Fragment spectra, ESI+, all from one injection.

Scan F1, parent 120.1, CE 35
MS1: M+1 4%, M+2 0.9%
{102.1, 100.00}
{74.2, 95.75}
Ion formula probably C4H10NO3+. This scan alone may not settle the call. Eluted at 5.8 min.

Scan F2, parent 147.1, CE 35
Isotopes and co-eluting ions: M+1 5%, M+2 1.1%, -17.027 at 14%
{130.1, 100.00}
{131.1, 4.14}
Ion formula C5H11N2O3+; adduct and structure open. This scan alone may not settle the call. Eluted at 5.8 min.

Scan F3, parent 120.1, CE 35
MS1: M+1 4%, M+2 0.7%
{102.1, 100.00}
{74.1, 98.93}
Ion formula probably C4H10NO3+. This scan alone may not settle the call. Eluted at 5.8 min.

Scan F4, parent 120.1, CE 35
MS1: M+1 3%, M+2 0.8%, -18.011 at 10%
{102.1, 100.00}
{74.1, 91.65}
Ion formula probably C4H10NO3+. This scan alone may not settle the call. Eluted at 5.9 min.

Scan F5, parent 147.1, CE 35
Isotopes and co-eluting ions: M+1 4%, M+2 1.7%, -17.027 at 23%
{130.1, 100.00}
Ion formula probably C5H11N2O3+. This scan alone may not settle the call. Eluted at 5.9 min.

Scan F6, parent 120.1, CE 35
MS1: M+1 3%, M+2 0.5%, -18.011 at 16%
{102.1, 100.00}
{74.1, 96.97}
Ion formula probably C4H10NO3+. This scan alone may not settle the call. Eluted at 5.9 min.

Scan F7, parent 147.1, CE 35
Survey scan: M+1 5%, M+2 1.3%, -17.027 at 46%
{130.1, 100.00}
Ion formula probably C5H11N2O3+. This scan alone may not settle the call. Eluted at 5.9 min.

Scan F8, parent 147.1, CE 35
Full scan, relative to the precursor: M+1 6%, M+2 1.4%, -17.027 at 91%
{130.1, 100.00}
Ion formula probably C5H11N2O3+. This scan alone may not settle the call. Eluted at 6.0 min.

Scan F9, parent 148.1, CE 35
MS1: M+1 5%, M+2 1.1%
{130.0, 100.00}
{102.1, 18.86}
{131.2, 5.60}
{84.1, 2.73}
Ion formula probably C5H10NO4+. This scan alone may not settle the call. Eluted at 6.0 min.

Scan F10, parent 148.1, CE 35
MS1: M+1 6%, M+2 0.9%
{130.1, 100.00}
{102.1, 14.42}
Ion formula probably C5H10NO4+. This scan alone may not settle the call. Eluted at 6.0 min.

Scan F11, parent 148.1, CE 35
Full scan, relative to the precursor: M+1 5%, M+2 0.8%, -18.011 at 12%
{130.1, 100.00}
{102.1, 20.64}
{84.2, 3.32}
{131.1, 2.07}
Ion formula probably C5H10NO4+. This scan alone may not settle the call. Eluted at 6.1 min.

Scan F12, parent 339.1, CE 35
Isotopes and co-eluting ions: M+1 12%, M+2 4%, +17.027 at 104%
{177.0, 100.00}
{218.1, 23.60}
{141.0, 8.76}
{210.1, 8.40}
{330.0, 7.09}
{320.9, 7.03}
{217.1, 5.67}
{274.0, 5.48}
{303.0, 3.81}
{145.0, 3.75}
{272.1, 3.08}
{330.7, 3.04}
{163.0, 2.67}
[M+H]+ of C12H18O11; a weak lead is ascorbyl glucoside, O=C1OC(C(O)CO)C(O)=C1OC1OC(CO)C(O)C(O)C1O or something close to it. This scan alone may not settle the call. Eluted at 7.0 min.
Structure candidates for C12H18O11 [M+H]+, most likely first: ascorbyl glucoside, O=C1OC(C(O)CO)C(O)=C1OC1OC(CO)C(O)C(O)C1O: 0.58; none of these: 0.42

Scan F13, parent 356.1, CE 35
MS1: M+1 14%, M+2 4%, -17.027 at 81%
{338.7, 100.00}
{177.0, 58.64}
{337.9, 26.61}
Ion formula probably C12H22NO11+. This ion alone may not settle the call. Eluted at 7.0 min.

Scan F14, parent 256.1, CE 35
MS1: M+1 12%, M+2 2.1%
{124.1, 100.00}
Ion formula C11H14NO6+; adduct and structure open. This scan alone may not settle the call. Eluted at 7.1 min.

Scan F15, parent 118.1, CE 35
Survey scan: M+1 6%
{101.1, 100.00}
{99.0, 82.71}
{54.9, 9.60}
Ion formula probably C5H12NO2+. Eluted at 7.1 min.

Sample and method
Listed for the study as a whole: Physcomitrium patens, blank sample
Mass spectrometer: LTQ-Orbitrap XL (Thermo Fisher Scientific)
Run details: organism: Physcomitrium patens; treatment: 18O treatment; tissue: gametophore; strain: Gransden
Dataset: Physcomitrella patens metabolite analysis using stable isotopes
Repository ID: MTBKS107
